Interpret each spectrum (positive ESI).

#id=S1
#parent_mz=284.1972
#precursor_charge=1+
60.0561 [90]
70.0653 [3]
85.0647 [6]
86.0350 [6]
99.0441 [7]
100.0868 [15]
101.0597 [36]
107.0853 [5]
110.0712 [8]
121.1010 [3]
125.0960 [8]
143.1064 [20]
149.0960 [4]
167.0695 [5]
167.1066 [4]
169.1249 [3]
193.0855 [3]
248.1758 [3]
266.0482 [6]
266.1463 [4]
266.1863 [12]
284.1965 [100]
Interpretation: Neutral losses: H2O to 266.1863. Tentative formulas, best first: C14H26N3O3+ 0.79. If right, neutral C14H25N3O3, [M+H]+. Assuming C14H26N3O3+: main product ions: 266.1863 C14H24N3O2+, 167.1066 C10H15O2+, 167.0695 C9H11O3+, 149.0960 C10H13O+, 143.1064 C8H15O2+, 125.0960 C8H13O+, 110.0712 C5H8N3+, 107.0853 C8H11+, 101.0597 C5H9O2+, 100.0868 C4H10N3+, 99.0441 C5H7O2+, 85.0647 C5H9O+. It comes off at 2.3 min.

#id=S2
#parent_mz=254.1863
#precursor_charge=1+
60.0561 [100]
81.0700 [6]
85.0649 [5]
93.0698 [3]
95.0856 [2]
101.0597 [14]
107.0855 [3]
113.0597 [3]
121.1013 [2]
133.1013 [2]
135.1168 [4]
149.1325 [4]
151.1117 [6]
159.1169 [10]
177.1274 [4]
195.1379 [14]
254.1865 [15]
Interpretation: C13H24N3O2+; most likely C13H23N3O2 as [M+H]+. No structure assigned. A better scan would help confirm this. Confidence 0.76. It comes off at 3.2 min.
Peaks: 81.0700 C6H9+; 85.0649 C5H9O+; 101.0597 C5H9O2+; 149.1325 C11H17+; 151.1117 C10H15O+; 159.1169 C12H15+; 177.1274 C12H17O+; 195.1379 C12H19O2+; 254.1865 precursor

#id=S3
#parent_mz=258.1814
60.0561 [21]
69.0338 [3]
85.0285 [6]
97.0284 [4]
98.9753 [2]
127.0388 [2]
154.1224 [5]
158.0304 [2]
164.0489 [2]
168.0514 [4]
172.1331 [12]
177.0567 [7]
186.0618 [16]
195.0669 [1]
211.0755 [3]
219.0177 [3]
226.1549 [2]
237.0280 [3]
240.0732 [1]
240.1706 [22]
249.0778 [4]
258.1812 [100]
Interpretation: Best ion formula, uncertain: C12H24N3O3+. Confidence 0.86. It comes off at 2.9 min.
Peaks: 69.0338 C4H5O+; 85.0285 C4H5O2+; 97.0284 C5H5O2+; 127.0388 C6H7O3+; 154.1224 C9H16NO+; 172.1331 C9H18NO2+; 226.1549 C11H20N3O2+; 240.1706 C12H22N3O2+; 258.1812 precursor

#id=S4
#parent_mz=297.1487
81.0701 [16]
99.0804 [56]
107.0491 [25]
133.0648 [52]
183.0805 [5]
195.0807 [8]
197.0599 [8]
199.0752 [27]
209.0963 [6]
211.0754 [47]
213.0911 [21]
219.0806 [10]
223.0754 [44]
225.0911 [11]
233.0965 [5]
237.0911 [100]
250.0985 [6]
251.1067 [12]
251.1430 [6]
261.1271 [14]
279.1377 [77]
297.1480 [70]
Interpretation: Reads as calcium adduct ion (CaC16H26ONa+). Confidence 0.53. It comes off at 3.4 min.

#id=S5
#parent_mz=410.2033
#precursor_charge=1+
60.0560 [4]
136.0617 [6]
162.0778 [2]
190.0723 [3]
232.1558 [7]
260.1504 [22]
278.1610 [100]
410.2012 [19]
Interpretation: Best ion formula, uncertain: C18H28N5O6+. Confidence 0.67. It comes off at 2.6 min.
Peaks: 136.0617 C5H6N5+; 232.1558 C12H18N5+; 260.1504 C13H18N5O+; 278.1610 C13H20N5O2+; 410.2012 precursor

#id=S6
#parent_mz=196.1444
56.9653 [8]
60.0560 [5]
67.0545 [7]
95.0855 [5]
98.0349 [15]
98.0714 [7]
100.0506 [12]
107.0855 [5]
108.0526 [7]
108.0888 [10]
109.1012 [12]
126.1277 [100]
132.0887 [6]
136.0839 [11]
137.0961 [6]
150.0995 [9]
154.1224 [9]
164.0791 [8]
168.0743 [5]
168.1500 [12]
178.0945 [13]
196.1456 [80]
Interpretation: C10H18N3O+; most likely C10H17N3O as [M+H]+. No structure assigned. Confidence 0.73. It comes off at 2.8 min.
Peaks: 67.0545 C5H7+; 95.0855 C7H11+; 98.0349 C3H4N3O+; 98.0714 C4H8N3+; 100.0506 C3H6N3O+; 107.0855 C8H11+; 109.1012 C8H13+; 126.1277 C8H16N+; 137.0961 C9H13O+; 154.1224 C9H16NO+; 168.1500 C9H18N3+; 196.1456 precursor

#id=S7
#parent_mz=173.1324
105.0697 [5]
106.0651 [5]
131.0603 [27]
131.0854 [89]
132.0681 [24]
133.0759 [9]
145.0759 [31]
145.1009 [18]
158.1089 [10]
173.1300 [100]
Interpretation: Best ion formula, uncertain: C13H17+. Confidence 0.84. It comes off at 2.6 min.
Ranked candidates: 1,1,6-Trimethyl-1,2-dihydronaphthalene, Cc1ccc2c(c1)C=CCC2(C)C as [M+H]+ (0.27); 4-(4-propan-2-ylphenyl)but-3-en-2-ol, CC(O)C=Cc1ccc(C(C)C)cc1 as [M+H-H2O]+ (0.14); 2-(5,6,7,8-tetrahydronaphthalen-2-yl)propan-2-ol, CC(C)(O)c1ccc2c(c1)CCCC2 as [M+H-H2O]+ (0.04); something else (0.55)
Peaks: 105.0697 C8H9+; 131.0854 C10H11+; 145.1009 C11H13+; 158.1089 C12H14+•

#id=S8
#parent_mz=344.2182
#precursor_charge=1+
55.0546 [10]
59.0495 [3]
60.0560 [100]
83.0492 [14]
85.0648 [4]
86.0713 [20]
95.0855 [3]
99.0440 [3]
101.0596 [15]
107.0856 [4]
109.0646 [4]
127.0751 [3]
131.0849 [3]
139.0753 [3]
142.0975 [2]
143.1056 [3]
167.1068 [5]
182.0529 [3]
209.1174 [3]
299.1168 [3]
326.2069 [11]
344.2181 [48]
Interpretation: Best ion formula, uncertain: C16H30N3O5+. This spectrum alone may not be enough to confirm it. Confidence 0.59. It comes off at 2.5 min.
Peaks: 55.0546 C4H7+; 83.0492 C5H7O+; 85.0648 C5H9O+; 86.0713 C3H8N3+; 101.0596 C5H9O2+; 107.0856 C8H11+; 109.0646 C7H9O+; 167.1068 C10H15O2+; 326.2069 C16H28N3O4+; 344.2181 precursor

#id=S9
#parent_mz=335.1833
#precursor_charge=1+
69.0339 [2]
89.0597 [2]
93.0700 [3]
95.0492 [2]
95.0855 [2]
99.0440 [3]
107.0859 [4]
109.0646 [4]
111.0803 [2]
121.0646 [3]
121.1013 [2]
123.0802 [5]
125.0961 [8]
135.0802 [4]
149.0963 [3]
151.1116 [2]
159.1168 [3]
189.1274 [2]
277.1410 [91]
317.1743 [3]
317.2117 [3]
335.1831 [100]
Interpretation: C17H28NaO5+; most likely C17H28O5 as [M+Na]+. No structure assigned. Confidence 0.75. It comes off at 3.1 min.
Peaks: 107.0859 C8H11+; 109.0646 C7H9O+; 123.0802 C8H11O+; 125.0961 C8H13O+; 135.0802 C9H11O+; 277.1410 C14H22NaO4+; 335.1831 precursor

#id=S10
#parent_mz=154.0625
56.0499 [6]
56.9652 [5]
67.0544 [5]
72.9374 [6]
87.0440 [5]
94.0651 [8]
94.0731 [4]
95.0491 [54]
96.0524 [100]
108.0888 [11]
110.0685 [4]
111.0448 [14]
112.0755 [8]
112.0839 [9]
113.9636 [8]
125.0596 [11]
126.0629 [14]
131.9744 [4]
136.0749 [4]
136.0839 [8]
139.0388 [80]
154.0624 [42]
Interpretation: Fragments with one fitting formula: 139.0388 C7H7O3+, 125.0596 C7H9O2+, 95.0491 C6H7O+, 56.0499 C3H6N+. It comes off at 2.3 min.

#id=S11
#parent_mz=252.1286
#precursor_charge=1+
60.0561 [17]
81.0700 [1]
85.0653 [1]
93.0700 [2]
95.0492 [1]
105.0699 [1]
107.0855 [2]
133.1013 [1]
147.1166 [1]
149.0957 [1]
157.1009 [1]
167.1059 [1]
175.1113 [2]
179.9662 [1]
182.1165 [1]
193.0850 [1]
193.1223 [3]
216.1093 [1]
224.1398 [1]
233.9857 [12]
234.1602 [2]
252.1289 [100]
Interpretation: Best ion formula, uncertain: C12H20NaO4+. What was isolated is the M+1 isotope of that ion. Confidence 0.71. It comes off at 2.4 min.

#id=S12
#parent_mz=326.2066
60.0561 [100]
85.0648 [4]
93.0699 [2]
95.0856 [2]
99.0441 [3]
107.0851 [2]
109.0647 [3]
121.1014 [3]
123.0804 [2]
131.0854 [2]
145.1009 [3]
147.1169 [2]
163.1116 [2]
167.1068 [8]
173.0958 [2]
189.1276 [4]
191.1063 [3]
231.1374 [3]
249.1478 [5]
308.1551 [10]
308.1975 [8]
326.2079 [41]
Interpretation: Best ion formula, uncertain: C16H28N3O4+. Confidence 0.51. It comes off at 2.5 min.
Peaks: 85.0648 C5H9O+; 167.1068 C10H15O2+; 249.1478 C15H21O3+; 308.1975 C16H26N3O3+; 326.2079 precursor

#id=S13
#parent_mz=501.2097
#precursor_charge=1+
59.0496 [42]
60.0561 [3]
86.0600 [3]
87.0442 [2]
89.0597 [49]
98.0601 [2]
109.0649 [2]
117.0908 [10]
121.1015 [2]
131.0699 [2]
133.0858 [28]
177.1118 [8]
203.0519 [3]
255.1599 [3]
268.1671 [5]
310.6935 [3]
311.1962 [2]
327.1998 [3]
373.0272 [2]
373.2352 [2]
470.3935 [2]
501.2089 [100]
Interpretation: Best ion formula, uncertain: C25H34NaO9+. Confidence 0.51. It comes off at 3.4 min.
Peaks: 59.0496 C3H7O+; 87.0442 C4H7O2+; 89.0597 C4H9O2+; 117.0908 C6H13O2+; 131.0699 C6H11O3+; 133.0858 C6H13O3+; 177.1118 C8H17O4+; 203.0519 C6H12NaO6+; 255.1599 C14H23O4+; 268.1671 C15H24O4+•; 501.2089 precursor

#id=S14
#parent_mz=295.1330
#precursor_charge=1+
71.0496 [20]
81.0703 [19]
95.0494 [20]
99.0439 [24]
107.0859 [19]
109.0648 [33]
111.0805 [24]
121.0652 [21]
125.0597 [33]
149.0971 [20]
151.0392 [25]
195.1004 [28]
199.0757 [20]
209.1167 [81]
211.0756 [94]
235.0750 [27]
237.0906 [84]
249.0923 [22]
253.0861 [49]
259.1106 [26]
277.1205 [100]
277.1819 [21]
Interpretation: C19H19O3+; most likely C19H18O3 as [M+H]+. No structure assigned. Confidence 0.92. It comes off at 2.9 min.
Ranked candidates for C19H18O3 [M+H]+: O=C1C=CCCc2ccc(O)c(c2)-c2cc(ccc2O)CC1 (0.31); O=C1C=CCCCc2ccc(O)c(c2)-c2cc(ccc2O)C1 (0.09); something else (0.60)
Peaks: 71.0496 C4H7O+; 81.0703 C6H9+; 95.0494 C6H7O+; 99.0439 C5H7O2+; 107.0859 C8H11+; 109.0648 C7H9O+; 111.0805 C7H11O+; 121.0652 C8H9O+; 125.0597 C7H9O2+; 151.0392 C8H7O3+; 199.0757 C13H11O2+; 211.0756 C14H11O2+; 235.0750 C16H11O2+; 237.0906 C16H13O2+; 253.0861 C16H13O3+; 259.1106 C19H15O+

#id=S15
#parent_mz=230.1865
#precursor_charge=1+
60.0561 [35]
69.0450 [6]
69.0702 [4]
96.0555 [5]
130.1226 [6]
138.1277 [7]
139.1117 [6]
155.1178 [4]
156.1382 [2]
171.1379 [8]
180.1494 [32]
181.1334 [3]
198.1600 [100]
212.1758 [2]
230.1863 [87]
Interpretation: C11H24N3O2+; most likely C11H23N3O2 as [M+H]+. No structure assigned. Confidence 0.86. It comes off at 3.2 min.
Peaks: 69.0450 C3H5N2+; 96.0555 C4H6N3+; 130.1226 C7H16NO+; 138.1277 C9H16N+; 139.1117 C9H15O+; 155.1178 C8H15N2O+; 171.1379 C10H19O2+; 180.1494 C10H18N3+; 198.1600 C10H20N3O+; 230.1863 precursor

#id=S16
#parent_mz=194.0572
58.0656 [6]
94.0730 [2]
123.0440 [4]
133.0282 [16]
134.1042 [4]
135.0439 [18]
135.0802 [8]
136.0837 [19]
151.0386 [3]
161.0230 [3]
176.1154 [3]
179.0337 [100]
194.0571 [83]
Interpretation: Reads as calcium adduct ion (CaC4H14N2O4+). Confidence 0.63. It comes off at 2.3 min.

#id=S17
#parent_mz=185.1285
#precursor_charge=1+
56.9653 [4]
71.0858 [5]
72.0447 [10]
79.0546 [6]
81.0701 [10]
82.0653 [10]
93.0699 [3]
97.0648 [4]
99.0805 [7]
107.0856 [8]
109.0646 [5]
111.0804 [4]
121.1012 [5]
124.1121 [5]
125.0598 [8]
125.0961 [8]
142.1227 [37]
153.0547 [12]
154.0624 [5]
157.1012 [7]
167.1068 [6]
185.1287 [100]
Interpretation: C9H17N2O2+; most likely C9H16N2O2 as [M+H]+. No structure assigned. Confidence 0.74. It comes off at 2.7 min.
Peaks: 71.0858 C5H11+; 72.0447 C3H6NO+; 79.0546 C6H7+; 81.0701 C6H9+; 82.0653 C5H8N+; 93.0699 C7H9+; 97.0648 C6H9O+; 99.0805 C6H11O+; 107.0856 C8H11+; 109.0646 C7H9O+; 111.0804 C7H11O+; 124.1121 C8H14N+; 125.0598 C7H9O2+; 125.0961 C8H13O+; 142.1227 C8H16NO+; 185.1287 precursor

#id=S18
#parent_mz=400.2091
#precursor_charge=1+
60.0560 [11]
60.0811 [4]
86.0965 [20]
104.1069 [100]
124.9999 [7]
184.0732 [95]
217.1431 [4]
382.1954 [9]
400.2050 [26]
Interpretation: Tentatively the lipid LPC 8:0;O (C16H34NO8P, [M+H]+). Confidence 0.62. It comes off at 2.3 min.
Peaks: 60.0811 C3H10N+; 86.0965 C5H12N+; 104.1069 C5H14NO+; 124.9999 C2H6O4P+; 184.0732 C5H15NO4P+; 217.1431 C11H21O4+; 400.2050 precursor

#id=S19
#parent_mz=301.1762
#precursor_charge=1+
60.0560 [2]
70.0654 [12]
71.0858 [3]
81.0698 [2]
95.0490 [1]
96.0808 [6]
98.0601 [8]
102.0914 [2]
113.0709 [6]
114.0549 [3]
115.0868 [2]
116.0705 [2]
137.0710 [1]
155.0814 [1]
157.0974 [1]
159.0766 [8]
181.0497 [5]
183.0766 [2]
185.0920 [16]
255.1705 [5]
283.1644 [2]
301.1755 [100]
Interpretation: Best ion formula, uncertain: C14H25N2O5+. This spectrum alone may not be enough to confirm it. Confidence 0.63. It comes off at 2.8 min.
Peaks: 70.0654 C4H8N+; 71.0858 C5H11+; 81.0698 C6H9+; 95.0490 C6H7O+; 96.0808 C6H10N+; 98.0601 C5H8NO+; 102.0914 C5H12NO+; 113.0709 C5H9N2O+; 114.0549 C5H8NO2+; 115.0868 C5H11N2O+; 116.0705 C5H10NO2+; 137.0710 C7H9N2O+; 155.0814 C7H11N2O2+; 157.0974 C7H13N2O2+; 159.0766 C6H11N2O3+; 183.0766 C8H11N2O3+; 185.0920 C8H13N2O3+; 255.1705 C13H23N2O3+; 283.1644 C14H23N2O4+; 301.1755 precursor

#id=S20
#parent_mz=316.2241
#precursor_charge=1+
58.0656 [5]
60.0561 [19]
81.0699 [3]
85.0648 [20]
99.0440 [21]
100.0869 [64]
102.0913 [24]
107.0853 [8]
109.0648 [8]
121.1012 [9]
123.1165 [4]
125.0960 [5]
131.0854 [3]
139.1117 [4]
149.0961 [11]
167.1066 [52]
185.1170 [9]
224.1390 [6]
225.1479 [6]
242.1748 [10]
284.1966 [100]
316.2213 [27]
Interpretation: Fragments with one fitting formula: 167.1066 C10H15O2+, 149.0961 C10H13O+, 125.0960 C8H13O+, 109.0648 C7H9O+, 107.0853 C8H11+, 102.0913 C5H12NO+, 100.0869 C4H10N3+, 99.0440 C5H7O2+, 85.0648 C5H9O+, 58.0656 C3H8N+. It comes off at 2.5 min.

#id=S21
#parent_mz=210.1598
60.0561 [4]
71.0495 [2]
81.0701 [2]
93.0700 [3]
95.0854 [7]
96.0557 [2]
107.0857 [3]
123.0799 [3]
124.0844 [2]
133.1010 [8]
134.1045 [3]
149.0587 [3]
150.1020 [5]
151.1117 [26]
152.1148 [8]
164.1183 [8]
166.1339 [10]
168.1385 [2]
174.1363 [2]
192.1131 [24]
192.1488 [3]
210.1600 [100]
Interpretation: C11H20N3O+; most likely C11H19N3O as [M+H]+. No structure assigned. Confidence 0.77. It comes off at 2.6 min.
Peaks: 71.0495 C4H7O+; 81.0701 C6H9+; 93.0700 C7H9+; 95.0854 C7H11+; 96.0557 C4H6N3+; 107.0857 C8H11+; 123.0799 C8H11O+; 133.1010 C10H13+; 150.1020 C8H12N3+; 151.1117 C10H15O+; 164.1183 C9H14N3+; 166.1339 C9H16N3+; 192.1488 C11H18N3+; 210.1600 precursor

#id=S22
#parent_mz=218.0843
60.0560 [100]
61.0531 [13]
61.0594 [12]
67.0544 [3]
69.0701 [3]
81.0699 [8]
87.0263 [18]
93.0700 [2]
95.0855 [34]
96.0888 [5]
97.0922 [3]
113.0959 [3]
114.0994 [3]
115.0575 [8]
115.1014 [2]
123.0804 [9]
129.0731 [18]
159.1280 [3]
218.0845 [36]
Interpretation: Best ion formula, uncertain: C9H16NO3S+. This spectrum alone may not be enough to confirm it. Confidence 0.83. It comes off at 2.5 min.
Peaks: 81.0699 C6H9+; 87.0263 C4H7S+; 95.0855 C7H11+; 115.0575 C6H11S+; 123.0804 C8H11O+; 129.0731 C7H13S+; 218.0845 precursor

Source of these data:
Source given for the study: environmental samples
Mass spectrometer: Q Exactive
Preparation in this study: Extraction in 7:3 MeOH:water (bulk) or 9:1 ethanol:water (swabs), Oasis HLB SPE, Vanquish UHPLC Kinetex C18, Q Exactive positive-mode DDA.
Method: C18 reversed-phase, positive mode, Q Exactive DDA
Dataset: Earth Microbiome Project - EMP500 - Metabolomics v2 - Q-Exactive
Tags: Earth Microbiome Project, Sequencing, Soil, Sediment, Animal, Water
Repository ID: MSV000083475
